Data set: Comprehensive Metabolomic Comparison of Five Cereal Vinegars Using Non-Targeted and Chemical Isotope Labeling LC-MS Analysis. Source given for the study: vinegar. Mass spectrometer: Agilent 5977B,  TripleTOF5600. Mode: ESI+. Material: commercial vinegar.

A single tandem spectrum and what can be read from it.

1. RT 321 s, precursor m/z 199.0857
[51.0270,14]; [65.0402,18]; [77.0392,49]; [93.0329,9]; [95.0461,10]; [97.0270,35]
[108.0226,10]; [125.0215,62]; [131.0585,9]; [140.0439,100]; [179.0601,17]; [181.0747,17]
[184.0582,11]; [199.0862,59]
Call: Tentative composition C12H11N2O+. This spectrum alone may not be enough to confirm it. Some main peaks are unassigned, so the spectrum may be mixed.
